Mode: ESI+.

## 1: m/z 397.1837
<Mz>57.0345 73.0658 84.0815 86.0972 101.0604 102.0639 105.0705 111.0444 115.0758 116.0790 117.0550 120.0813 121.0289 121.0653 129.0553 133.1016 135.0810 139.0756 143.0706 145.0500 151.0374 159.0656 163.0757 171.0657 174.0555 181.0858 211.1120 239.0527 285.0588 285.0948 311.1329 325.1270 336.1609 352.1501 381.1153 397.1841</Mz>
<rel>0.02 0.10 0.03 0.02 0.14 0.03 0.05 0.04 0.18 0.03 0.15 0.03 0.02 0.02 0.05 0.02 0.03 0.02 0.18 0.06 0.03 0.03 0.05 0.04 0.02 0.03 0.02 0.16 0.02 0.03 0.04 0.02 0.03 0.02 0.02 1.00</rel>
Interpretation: Tentative composition C23H26NO5+. What was isolated is the M+1 isotope of that ion. RT 6.9 min.

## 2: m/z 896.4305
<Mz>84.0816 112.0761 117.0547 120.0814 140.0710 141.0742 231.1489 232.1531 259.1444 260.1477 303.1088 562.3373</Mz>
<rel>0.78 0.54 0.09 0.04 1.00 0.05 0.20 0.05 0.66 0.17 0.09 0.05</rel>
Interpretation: By mass alone: 140.0710 C7H10NO2+, 117.0547 C5H9O3+, 112.0761 C6H10NO+, 84.0816 C5H10N+. Commonly read as 84.0816 (lysine or pipecolate immonium), though other structures fit. RT 6.9 min.

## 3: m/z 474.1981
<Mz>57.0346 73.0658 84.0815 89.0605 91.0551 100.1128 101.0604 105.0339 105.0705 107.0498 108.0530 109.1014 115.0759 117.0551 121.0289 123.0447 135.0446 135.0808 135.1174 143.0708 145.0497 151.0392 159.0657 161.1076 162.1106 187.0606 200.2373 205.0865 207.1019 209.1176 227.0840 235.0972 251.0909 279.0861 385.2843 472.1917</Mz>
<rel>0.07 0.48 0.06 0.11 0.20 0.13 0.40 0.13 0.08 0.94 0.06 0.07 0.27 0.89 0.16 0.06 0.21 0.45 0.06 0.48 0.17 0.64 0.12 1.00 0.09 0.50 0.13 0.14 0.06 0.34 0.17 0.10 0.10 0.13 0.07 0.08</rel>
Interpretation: By mass alone: 161.1076 C10H13N2+, 135.1174 C10H15+, 135.0808 C9H11O+, 123.0447 C7H7O2+, 117.0551 C5H9O3+, 115.0759 C6H11O2+, 109.1014 C8H13+, 107.0498 C7H7O+, 105.0705 C8H9+, 101.0604 C5H9O2+, 100.1128 C6H14N+, 91.0551 C7H7+, 89.0605 C4H9O2+, 84.0815 C5H10N+. Commonly read as 91.0551 (benzyl or tropylium), though other structures fit. RT 6.9 min.

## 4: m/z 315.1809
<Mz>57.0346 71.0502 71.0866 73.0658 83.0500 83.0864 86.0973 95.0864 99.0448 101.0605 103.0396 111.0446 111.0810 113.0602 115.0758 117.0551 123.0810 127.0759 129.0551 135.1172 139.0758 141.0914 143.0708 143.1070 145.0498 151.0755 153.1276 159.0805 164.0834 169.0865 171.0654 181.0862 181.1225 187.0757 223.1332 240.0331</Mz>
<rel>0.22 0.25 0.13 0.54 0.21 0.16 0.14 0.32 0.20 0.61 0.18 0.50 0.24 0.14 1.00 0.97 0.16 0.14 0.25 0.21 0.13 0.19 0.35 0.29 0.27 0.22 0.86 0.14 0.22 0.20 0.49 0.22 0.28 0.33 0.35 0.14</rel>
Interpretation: Mass differences fit C6H12O6 to 135.1172. By mass alone: 143.1070 C8H15O2+, 141.0914 C8H13O2+, 135.1172 C10H15+, 129.0551 C6H9O3+, 127.0759 C7H11O2+, 123.0810 C8H11O+, 117.0551 C5H9O3+, 115.0758 C6H11O2+, 113.0602 C6H9O2+, 111.0810 C7H11O+, 111.0446 C6H7O2+, 103.0396 C4H7O3+, 101.0605 C5H9O2+, 99.0448 C5H7O2+, 95.0864 C7H11+, 86.0973 C5H12N+, 83.0864 C6H11+, 83.0500 C5H7O+. RT 6.9 min.

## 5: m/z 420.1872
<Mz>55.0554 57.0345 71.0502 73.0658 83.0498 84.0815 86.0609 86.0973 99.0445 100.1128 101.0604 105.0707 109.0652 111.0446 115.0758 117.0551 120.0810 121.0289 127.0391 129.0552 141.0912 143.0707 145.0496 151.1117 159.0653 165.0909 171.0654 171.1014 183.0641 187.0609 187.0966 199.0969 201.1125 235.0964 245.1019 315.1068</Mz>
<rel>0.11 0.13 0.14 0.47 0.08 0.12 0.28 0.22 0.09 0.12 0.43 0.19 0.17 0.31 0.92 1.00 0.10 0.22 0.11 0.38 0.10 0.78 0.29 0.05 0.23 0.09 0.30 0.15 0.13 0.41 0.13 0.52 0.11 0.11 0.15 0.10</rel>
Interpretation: By mass alone: 129.0552 C6H9O3+, 120.0810 C8H10N+, 117.0551 C5H9O3+, 115.0758 C6H11O2+, 111.0446 C6H7O2+, 109.0652 C7H9O+, 105.0707 C8H9+, 101.0604 C5H9O2+, 100.1128 C6H14N+, 99.0445 C5H7O2+, 86.0973 C5H12N+, 86.0609 C4H8NO+, 84.0815 C5H10N+, 83.0498 C5H7O+. Commonly read as 86.0973 (leucine or isoleucine immonium), though other structures fit. Tentative formulas, best first: C18H30NO10+ (score 0.42, explains 91%). RT 7.0 min.

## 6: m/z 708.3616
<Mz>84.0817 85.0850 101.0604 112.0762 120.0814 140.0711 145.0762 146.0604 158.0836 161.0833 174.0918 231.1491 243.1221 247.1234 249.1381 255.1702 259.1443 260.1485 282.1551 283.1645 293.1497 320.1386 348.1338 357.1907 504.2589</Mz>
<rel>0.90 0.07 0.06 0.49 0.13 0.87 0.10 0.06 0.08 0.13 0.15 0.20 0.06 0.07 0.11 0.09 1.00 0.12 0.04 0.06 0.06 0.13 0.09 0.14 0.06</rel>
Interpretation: By mass alone: 145.0762 C9H9N2+, 140.0711 C7H10NO2+, 120.0814 C8H10N+, 112.0762 C6H10NO+, 101.0604 C5H9O2+, 84.0817 C5H10N+. Commonly read as 84.0817 (lysine or pipecolate immonium), though other structures fit. RT 7.0 min.

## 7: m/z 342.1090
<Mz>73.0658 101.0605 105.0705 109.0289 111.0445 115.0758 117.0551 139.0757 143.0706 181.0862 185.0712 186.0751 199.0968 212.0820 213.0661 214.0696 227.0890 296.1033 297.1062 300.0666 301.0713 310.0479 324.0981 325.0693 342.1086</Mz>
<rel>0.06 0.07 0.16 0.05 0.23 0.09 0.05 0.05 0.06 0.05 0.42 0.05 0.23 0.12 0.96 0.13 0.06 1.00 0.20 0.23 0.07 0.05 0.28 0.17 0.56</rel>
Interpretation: Tentative formulas, best first: C15H18F2N3O2S+ (score 0.57, explains 83%). The first would be C15H17F2N3O2S as [M+H]+. If C15H18F2N3O2S+: assigned ions: 324.0981 C15H16F2N3OS+, 296.1033 C14H16F2N3S+, 227.0890 C12H13F2O2+, 213.0661 C12H9N2O2+, 212.0820 C12H10N3O+, 185.0712 C11H9N2O+, 139.0757 C8H11O2+, 115.0758 C6H11O2+, 111.0445 C6H7O2+, 109.0289 C6H5O2+, 101.0605 C5H9O2+, 73.0658 C4H9O+. RT 7.0 min.

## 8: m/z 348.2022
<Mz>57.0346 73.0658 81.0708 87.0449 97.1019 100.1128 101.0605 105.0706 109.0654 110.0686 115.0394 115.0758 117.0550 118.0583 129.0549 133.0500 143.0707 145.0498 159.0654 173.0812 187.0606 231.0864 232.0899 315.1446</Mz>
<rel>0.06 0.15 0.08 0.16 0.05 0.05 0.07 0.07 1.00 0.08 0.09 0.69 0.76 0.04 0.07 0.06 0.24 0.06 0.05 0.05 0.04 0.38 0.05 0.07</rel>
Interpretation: Tentative composition C16H30NO7+. RT 7.1 min.
Fragment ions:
231.0864 C10H15O6+ loss of C6H15NO
187.0606 C8H11O5+ loss of C8H19NO2
173.0812 C8H13O4+ loss of C8H17NO3
159.0654 C7H11O4+ loss of C9H19NO3
145.0498 C6H9O4+
133.0500 C5H9O4+
129.0549 C6H9O3+
117.0550 C5H9O3+
115.0758 C6H11O2+
115.0394 C5H7O3+
109.0654 C7H9O+
105.0706 C8H9+
101.0605 C5H9O2+
100.1128 C6H14N+
97.1019 C7H13+
87.0449 C4H7O2+
81.0708 C6H9+
73.0658 C4H9O+
57.0346 C3H5O+

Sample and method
Sample origin: Fusarium fujikuroi
Mass spectrometer: Q Exactive
Study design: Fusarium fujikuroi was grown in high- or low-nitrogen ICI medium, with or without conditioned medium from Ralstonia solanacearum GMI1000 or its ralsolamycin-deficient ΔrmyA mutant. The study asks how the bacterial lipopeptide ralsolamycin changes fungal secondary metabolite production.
This injection: treatment: unconditioned medium control; material: culture extract; medium: high-nitrogen ICI medium (60 mM NH4NO3)
Dataset: Fusarium
Accession: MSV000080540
